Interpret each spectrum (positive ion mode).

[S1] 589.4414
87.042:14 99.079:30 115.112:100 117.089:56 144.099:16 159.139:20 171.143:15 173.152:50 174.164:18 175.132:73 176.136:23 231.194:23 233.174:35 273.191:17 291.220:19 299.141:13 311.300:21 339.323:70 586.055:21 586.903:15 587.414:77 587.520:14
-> Low-mass fragments fit 115.112 C7H15O+. Eluted at 518 s.

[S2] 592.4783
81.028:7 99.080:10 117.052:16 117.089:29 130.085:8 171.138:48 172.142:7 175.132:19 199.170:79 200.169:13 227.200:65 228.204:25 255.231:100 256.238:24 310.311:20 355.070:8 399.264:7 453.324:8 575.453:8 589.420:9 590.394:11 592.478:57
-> Ion formula probably C32H66NO8+. This ion alone may not settle the call. Eluted at 522 s.
Fragment ions: 99.080 C6H11O+; 171.138 C10H19O2+; 175.132 C9H19O3+; 227.200 C14H27O2+; 255.231 C16H31O2+; 310.311 C20H40NO+; 575.453 C32H63O8+ loss of NH3; 592.478 C32H66NO8+ (precursor)

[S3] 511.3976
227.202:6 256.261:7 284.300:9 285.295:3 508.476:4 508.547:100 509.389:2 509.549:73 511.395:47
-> Ion formula probably C28H56NaO6+. This scan alone may not settle the call. Much of the strong signal is not assigned to this ion. Eluted at 520 s.

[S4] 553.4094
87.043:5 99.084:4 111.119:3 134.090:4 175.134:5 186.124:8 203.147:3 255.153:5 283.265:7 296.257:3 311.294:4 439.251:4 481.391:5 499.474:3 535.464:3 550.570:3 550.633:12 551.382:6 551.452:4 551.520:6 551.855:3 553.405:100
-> Ion formula probably C30H58NaO7+. This scan alone may not settle the call. Eluted at 524 s.

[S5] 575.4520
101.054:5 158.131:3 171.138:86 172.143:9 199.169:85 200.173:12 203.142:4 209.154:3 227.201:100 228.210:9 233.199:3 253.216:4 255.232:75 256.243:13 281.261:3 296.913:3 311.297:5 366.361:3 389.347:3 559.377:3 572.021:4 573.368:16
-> Ion formula probably C32H63O8+. Eluted at 522 s.
Fragment ions: 171.138 C10H19O2+; 199.169 C12H23O2+; 227.201 C14H27O2+; 255.232 C16H31O2+
Ranked candidates for C32H62O8 [M+H]+: 0.16 CCCCCCCCCCCCCC(=O)OCCOCCOCCOCCOCCOC(=O)CCCCCCC (in silico); 0.84 not listed

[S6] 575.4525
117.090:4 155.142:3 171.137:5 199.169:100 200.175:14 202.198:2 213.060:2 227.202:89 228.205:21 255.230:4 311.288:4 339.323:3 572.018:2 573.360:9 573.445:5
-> Likely CCCCCCCCCCCC(=O)OCCOCCOCCOCCOCCOC(=O)CCCCCCCCC or a close isomer (C32H62O8, [M+H]+). Class: Glycerolipids. Eluted at 520 s.
Fragment ions: 171.137 C10H19O2+; 199.169 C12H23O2+; 227.202 C14H27O2+; 255.230 C16H31O2+
Ranked candidates for C32H62O8 [M+H]+: 0.70 CCCCCCCCCCCC(=O)OCCOCCOCCOCCOCCOC(=O)CCCCCCCCC; 0.30 not listed

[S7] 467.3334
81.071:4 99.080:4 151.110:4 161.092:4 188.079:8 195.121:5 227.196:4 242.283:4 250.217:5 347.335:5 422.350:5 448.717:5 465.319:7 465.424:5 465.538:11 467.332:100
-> Ion formula probably C25H48NaO6+. This ion alone may not settle the call. Eluted at 509 s.

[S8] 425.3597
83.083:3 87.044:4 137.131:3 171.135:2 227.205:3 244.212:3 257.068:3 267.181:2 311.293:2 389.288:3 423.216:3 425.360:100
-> Ion formula probably C26H49O4+. This scan alone may not settle the call. Eluted at 512 s.

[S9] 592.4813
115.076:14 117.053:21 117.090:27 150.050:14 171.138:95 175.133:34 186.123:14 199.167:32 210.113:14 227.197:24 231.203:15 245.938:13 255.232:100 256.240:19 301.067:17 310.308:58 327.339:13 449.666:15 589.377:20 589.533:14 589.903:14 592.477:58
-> Ion formula probably C32H66NO8+. This scan alone may not settle the call. Eluted at 523 s.

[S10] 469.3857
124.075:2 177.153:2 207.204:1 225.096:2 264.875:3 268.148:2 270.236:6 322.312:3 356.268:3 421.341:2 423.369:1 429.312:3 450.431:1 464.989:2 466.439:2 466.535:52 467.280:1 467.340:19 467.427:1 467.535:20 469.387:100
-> Ion formula probably C26H54NaO5+. This ion alone may not settle the call. Eluted at 512 s.

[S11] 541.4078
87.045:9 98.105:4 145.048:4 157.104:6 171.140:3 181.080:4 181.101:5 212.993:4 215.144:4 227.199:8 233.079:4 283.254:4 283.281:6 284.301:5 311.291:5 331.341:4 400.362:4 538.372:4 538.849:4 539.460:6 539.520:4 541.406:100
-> Ion formula probably C29H58NaO7+. This ion alone may not settle the call. Eluted at 514 s.

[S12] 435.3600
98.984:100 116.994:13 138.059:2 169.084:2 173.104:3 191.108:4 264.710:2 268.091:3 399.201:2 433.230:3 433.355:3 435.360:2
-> Tentatively Tris(2-ethylhexyl)phosphate, CCCCC(CC)COP(=O)(OCC(CC)CCCC)OCC(CC)CCCC or a related isomer (C24H51O4P, [M+H]+). Class: Organic phosphoric acids and derivatives. Eluted at 505 s.
Fragment ions: 98.984 H4O4P+
Ranked candidates for C24H51O4P [M+H]+: 0.44 Tris(2-ethylhexyl)phosphate, CCCCC(CC)COP(=O)(OCC(CC)CCCC)OCC(CC)CCCC; 0.04 didodecyl hydrogen phosphate, CCCCCCCCCCCCOP(=O)(O)OCCCCCCCCCCCC; 0.03 trioctyl phosphate, CCCCCCCCOP(=O)(OCCCCCCCC)OCCCCCCCC; 0.49 not listed

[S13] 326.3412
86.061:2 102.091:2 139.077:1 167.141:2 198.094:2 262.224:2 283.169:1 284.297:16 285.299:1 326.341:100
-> Ion formula C21H44NO+; adduct and structure open. This scan alone may not settle the call. Eluted at 505 s.

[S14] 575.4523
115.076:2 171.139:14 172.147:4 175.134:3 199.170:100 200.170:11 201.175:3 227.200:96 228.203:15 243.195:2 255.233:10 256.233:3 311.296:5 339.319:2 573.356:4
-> Ion formula probably C32H63O8+. This scan alone may not settle the call. Eluted at 521 s.
Fragment ions: 199.170 C12H23O2+; 227.200 C14H27O2+

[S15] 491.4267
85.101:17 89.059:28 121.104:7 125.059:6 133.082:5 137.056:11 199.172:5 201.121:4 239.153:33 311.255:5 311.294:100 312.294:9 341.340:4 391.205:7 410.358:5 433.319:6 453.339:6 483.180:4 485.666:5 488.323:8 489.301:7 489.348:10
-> Low-mass fragments fit 89.059 C4H9O2+, 85.101 C6H13+. Commonly read as 89.059 (polyethylene glycol unit), though other structures fit. Eluted at 509 s.

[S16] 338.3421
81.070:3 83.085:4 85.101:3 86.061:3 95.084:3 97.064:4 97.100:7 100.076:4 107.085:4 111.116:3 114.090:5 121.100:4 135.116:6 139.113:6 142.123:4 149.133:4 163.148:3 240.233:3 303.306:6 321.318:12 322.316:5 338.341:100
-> Ion formula C22H44NO+; adduct and structure open. Class: Fatty Acyls. Eluted at 502 s.
Fragment ions: 81.070 C6H9+; 83.085 C6H11+; 85.101 C6H13+; 86.061 C4H8NO+; 97.064 C6H9O+; 97.100 C7H13+; 100.076 C5H10NO+; 107.085 C8H11+; 111.116 C8H15+; 114.090 C6H12NO+; 121.100 C9H13+; 135.116 C10H15+; 142.123 C8H16NO+; 149.133 C11H17+; 163.148 C12H19+; 338.341 C22H44NO+ (precursor)

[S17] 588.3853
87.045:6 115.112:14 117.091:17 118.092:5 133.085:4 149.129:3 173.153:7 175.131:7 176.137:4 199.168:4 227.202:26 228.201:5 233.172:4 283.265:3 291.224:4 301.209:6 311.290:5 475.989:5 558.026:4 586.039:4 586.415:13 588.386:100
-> Ion formula probably C34H54NO7+. This scan alone may not settle the call. Eluted at 515 s.

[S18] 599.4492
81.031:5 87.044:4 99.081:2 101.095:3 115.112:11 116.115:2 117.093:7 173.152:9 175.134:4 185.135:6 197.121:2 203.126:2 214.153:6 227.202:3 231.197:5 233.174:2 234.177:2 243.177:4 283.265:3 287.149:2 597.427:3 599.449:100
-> Ion formula probably C32H64NaO8+. This ion alone may not settle the call. Eluted at 517 s.

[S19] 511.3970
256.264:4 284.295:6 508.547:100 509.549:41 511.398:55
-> Ion formula probably C28H56NaO6+. This scan alone may not settle the call. Much of the strong signal is not assigned to this ion. Eluted at 520 s.

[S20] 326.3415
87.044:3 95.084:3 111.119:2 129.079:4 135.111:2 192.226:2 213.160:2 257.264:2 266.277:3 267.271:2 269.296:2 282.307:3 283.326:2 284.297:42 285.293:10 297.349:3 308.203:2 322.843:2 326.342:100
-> Ion formula C21H44NO+; adduct and structure open. This scan alone may not settle the call. Eluted at 506 s.

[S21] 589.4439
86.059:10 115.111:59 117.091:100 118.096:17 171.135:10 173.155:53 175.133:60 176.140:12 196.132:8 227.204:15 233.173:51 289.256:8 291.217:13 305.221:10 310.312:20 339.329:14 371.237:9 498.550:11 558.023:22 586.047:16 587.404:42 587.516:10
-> Ion formula probably C36H61O6+. This scan alone may not settle the call. Eluted at 517 s.

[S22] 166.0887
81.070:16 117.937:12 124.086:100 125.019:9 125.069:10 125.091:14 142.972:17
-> No confident match or formula. Eluted at 507 s.

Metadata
Source: Homo sapiens
Mass spectrometer: maXis impact HD
Study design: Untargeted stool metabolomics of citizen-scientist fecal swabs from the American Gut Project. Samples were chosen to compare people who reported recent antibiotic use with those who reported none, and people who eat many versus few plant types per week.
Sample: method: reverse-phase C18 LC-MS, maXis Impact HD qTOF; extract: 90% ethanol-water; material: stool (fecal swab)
Data set: American Gut Phase 1 - Metabolomics
